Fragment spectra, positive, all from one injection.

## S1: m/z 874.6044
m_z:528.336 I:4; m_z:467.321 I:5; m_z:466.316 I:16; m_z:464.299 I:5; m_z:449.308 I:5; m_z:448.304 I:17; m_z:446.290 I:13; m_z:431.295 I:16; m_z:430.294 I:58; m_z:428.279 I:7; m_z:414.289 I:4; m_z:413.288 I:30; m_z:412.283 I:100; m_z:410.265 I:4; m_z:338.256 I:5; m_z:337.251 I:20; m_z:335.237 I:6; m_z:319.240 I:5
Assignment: Ion formula probably C50H84NO11+. This ion alone may not settle the call. Estimated probability 0.83. Retention 299 s.
Fragment ions: 319.240: C24H31+; 335.237: C24H31O+; 337.251: C24H33O+; 412.283: C26H38NO3+; 428.279: C26H38NO4+; 430.294: C26H40NO4+; 446.290: C26H40NO5+; 448.304: C26H42NO5+; 464.299: C26H42NO6+; 466.316: C26H44NO6+

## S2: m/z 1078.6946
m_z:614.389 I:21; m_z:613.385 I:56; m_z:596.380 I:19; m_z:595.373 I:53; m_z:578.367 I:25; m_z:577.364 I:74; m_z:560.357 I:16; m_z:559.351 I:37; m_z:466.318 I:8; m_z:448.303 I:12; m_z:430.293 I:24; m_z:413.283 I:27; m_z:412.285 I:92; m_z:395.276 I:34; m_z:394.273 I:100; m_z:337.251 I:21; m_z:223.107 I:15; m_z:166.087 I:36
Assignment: Ion formula probably C56H104NO14S2+. This ion alone may not settle the call. Estimated probability 0.82. Retention 304 s.
Fragment ions: 166.087: C9H12NO2+; 337.251: C24H33O+

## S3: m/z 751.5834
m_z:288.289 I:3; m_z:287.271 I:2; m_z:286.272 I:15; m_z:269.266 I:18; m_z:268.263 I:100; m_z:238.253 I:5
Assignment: Likely the lipid HexCer 37:5;O2 (C43H75NO8, [M+NH4]+). Estimated probability 0.71. Retention 313 s.
Fragment ions: 238.253: C16H32N+; 268.263: C17H34NO+; 286.272: C17H36NO2+

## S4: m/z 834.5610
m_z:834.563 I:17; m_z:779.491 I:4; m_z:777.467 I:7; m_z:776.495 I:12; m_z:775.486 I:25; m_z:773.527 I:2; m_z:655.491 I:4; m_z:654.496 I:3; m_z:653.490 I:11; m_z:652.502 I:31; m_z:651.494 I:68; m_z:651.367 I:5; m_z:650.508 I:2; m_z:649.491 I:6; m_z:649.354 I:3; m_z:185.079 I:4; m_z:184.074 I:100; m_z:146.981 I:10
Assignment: Ion formula probably C47H81NO9P+. Estimated probability 0.59. Retention 473 s.
Fragment ions: 651.367: C35H56O9P+; 775.486: C44H72O9P+; 834.563: C47H81NO9P+ (precursor)

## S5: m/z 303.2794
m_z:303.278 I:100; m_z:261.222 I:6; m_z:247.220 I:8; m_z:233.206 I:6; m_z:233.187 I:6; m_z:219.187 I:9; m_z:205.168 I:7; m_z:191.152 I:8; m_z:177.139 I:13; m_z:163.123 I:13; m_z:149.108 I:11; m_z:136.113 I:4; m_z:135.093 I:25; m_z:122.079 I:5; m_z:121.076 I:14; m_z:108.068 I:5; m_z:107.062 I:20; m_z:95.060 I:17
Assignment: Fragments with one fitting formula: 136.113 C9H14N+, 95.060 C5H7N2+. Tentative formulas, best first: C20H35N2+, score 0.41. Retention 490 s.

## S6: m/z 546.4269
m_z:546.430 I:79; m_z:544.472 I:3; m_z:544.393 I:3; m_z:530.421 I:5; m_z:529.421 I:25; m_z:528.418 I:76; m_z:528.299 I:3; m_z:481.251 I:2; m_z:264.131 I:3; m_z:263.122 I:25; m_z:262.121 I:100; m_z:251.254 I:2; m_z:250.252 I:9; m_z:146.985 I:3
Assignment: Ion formula probably C32H61KNO3+. This ion alone may not settle the call. Retention 521 s.

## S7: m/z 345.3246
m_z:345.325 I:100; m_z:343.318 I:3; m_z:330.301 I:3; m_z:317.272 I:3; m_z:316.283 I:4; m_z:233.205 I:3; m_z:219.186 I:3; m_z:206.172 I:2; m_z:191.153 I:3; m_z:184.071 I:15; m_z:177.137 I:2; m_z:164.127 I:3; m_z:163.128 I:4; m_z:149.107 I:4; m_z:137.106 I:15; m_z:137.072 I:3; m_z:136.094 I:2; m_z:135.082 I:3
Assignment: No annotation. Retention 528 s.

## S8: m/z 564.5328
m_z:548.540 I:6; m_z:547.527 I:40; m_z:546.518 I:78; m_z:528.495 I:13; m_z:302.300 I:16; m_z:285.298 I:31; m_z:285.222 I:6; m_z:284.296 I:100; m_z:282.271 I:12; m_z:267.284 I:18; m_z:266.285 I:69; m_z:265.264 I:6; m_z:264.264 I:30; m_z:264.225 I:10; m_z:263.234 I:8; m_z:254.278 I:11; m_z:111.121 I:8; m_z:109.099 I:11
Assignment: C36H70NO3+; most likely C36H69NO3 as [M+H]+. No structure assigned. A better scan would help confirm this. Estimated probability 0.74. Retention 556 s.
Fragment ions: 109.099: C8H13+; 263.234: C18H31O+; 266.285: C18H36N+; 284.296: C18H38NO+; 285.222: C20H29O+; 546.518: C36H68NO2+

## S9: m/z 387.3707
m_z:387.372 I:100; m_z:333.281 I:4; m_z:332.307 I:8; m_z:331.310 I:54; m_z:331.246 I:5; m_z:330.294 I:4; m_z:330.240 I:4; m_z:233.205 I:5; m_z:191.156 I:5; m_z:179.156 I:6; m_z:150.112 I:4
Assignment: Neutral losses: C4H8 to 331.310. Fragments with one fitting formula: 150.112 C6H16NO3+. Retention 569 s.

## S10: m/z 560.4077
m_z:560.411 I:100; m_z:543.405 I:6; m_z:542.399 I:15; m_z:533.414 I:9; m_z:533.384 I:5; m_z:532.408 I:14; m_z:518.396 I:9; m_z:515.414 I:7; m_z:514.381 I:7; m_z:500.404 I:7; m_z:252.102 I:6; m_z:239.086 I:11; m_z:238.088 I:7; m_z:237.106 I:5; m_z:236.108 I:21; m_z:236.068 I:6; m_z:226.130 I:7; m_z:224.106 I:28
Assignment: Neutral losses: H2O to 542.399, C2H2O to 518.396. Tentative formulas, best first: C30H59NO6P+, score 0.64. The first would be C30H58NO6P as [M+H]+. Assuming C30H59NO6P+: assigned ions: 542.399 C30H57NO5P+, 532.408 C29H59NO5P+, 518.396 C28H57NO5P+. Retention 583 s.

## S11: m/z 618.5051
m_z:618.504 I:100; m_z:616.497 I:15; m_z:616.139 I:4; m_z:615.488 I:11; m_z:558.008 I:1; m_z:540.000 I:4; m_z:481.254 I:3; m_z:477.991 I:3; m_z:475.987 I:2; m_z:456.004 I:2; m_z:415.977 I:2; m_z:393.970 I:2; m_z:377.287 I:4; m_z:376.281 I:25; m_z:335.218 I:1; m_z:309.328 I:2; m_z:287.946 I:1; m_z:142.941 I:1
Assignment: Ion formula probably C38H68NO5+. Retention 598 s.

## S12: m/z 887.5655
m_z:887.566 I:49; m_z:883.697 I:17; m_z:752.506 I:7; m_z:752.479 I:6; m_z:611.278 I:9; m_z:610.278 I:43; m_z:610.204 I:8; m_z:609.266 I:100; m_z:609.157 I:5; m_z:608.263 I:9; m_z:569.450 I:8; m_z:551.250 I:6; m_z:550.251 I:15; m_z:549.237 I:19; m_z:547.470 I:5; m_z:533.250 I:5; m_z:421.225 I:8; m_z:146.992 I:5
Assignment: Ion formula probably C55H75N4O6+. Estimated probability 0.56. Retention 709 s.
Fragment ions: 146.992: C4H3O6+; 533.250: C33H33N4O3+; 549.237: C34H33N2O5+; 551.250: C34H35N2O5+; 609.266: C35H37N4O6+; 887.566: C55H75N4O6+ (precursor)
Possible structures for C55H74N4O6 [M+H]+ (probability): Bacteriochlorophyll B, CC=C1c2cc3[nH]c4c(c3C)C(=O)C(C(=O)OC)c4c3nc(cc4[nH]c(cc(n2)C1C)c(C(C)=O)c4C)C(C)C3CCC(=O)OCC=C(C)CCCC(C)CCCC(C)CCCC(C)C (0.15); C=Cc1c(C)c2cc3nc(c4c5[nH]c(cc6nc(cc1[nH]2)C(CO)=C6CC)c(C)c5C(O)=C4C(=O)OC)C(CCC(=O)OCC=C(C)CCCC(C)CCCC(C)CCCC(C)C)C3C (0.05); not listed (0.80)

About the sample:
Source given for the study: animalia
Instrument: maXis
Preparation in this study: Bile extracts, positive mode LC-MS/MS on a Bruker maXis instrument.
Method: positive mode LC-MS/MS, maXis
Material: bile
Project: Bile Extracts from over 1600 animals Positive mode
